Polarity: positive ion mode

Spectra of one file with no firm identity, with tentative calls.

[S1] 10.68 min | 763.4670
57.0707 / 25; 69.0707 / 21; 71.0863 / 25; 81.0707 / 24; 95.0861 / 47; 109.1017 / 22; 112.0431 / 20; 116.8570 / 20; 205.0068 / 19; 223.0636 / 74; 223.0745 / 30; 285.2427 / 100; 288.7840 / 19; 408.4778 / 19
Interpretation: Small ions: 109.1017 C8H13+, 95.0861 C7H11+, 81.0707 C6H9+, 71.0863 C5H11+, 69.0707 C5H9+. Formula: undetermined. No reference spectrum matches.

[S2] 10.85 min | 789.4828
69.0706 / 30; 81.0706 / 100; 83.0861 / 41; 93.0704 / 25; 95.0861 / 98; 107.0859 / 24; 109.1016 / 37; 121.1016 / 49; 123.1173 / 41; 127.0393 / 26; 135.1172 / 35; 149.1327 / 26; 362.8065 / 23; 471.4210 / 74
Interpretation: Small ions: 149.1327 C11H17+, 135.1172 C10H15+, 127.0393 C6H7O3+, 123.1173 C9H15+, 121.1016 C9H13+, 109.1016 C8H13+, 107.0859 C8H11+, 95.0861 C7H11+, 93.0704 C7H9+, 83.0861 C6H11+, 81.0706 C6H9+, 69.0706 C5H9+. Formula: undetermined. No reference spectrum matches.

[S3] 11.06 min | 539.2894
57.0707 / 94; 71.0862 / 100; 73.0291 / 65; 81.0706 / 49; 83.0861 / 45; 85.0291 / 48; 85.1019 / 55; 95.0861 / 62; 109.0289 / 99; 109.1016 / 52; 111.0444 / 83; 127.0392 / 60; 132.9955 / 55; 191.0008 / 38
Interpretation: Small ions: 127.0392 C6H7O3+, 111.0444 C6H7O2+, 109.1016 C8H13+, 109.0289 C6H5O2+, 95.0861 C7H11+, 85.1019 C6H13+, 85.0291 C4H5O2+, 83.0861 C6H11+, 81.0706 C6H9+, 73.0291 C3H5O2+, 71.0862 C5H11+. Formula: undetermined. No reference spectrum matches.

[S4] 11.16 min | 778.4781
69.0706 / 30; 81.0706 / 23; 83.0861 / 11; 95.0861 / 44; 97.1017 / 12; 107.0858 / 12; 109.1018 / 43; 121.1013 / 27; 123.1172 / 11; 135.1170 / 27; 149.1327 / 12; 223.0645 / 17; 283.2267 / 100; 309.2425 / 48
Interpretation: Small ions: 149.1327 C11H17+, 135.1170 C10H15+, 123.1172 C9H15+, 121.1013 C9H13+, 109.1018 C8H13+, 107.0858 C8H11+, 97.1017 C7H13+, 95.0861 C7H11+, 83.0861 C6H11+, 81.0706 C6H9+, 69.0706 C5H9+. Formula: undetermined. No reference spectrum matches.

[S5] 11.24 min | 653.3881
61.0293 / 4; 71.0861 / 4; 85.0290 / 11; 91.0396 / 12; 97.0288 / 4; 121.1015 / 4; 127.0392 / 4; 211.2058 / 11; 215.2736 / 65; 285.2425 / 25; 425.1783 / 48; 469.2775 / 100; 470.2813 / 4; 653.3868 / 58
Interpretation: Small ions: 91.0396 C3H7O3+, 85.0290 C4H5O2+. Formula: undetermined. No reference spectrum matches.

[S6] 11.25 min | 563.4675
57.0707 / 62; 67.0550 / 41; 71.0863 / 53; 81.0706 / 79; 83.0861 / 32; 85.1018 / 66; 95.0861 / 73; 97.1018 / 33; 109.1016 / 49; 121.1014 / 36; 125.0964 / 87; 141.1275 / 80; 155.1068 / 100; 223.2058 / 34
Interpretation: Tentative composition C35H63O5+.
Peak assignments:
57.0707 = C4H9+
67.0550 = C5H7+
71.0863 = C5H11+
81.0706 = C6H9+
83.0861 = C6H11+
85.1018 = C6H13+
95.0861 = C7H11+
97.1018 = C7H13+
109.1016 = C8H13+
121.1014 = C9H13+
125.0964 = C8H13O+
141.1275 = C9H17O+
155.1068 = C9H15O2+
223.2058 = C15H27O+

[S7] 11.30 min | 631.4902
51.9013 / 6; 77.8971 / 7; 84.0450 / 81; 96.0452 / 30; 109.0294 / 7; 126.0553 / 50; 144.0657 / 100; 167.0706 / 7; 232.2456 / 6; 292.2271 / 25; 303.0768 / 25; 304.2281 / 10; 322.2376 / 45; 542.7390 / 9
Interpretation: Likely formula C34H66N2O8 ([M+H]+, ion C34H67N2O8+). Confidence 0.82.
Peak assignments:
84.0450 = C4H6NO+
96.0452 = C5H6NO+
109.0294 = C6H5O2+
126.0553 = C6H8NO2+
144.0657 = C6H10NO3+
167.0706 = C9H11O3+
292.2271 = C18H30NO2+
304.2281 = C19H30NO2+
322.2376 = C19H32NO3+
Ranked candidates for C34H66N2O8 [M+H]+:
CCCCCCCCCCCC(O)CC(=O)NC(C=O)C(NC(=O)CC(O)CCCCCCCCCCC)C(O)C(O)CO, p=15%
CCCCCCCCCCCC(O)CC(=O)NC1C(O)OC(CO)C(O)C1NC(=O)CC(O)CCCCCCCCCCC (in silico), p=6%
something else, p=79%

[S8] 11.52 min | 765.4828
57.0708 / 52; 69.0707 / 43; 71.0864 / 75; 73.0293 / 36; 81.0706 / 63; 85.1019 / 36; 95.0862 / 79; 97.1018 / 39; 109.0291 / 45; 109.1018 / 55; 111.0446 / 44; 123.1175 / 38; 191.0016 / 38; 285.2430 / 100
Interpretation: Small ions: 123.1175 C9H15+, 111.0446 C6H7O2+, 109.1018 C8H13+, 109.0291 C6H5O2+, 97.1018 C7H13+, 95.0862 C7H11+, 85.1019 C6H13+, 81.0706 C6H9+. Formula: undetermined. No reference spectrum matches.
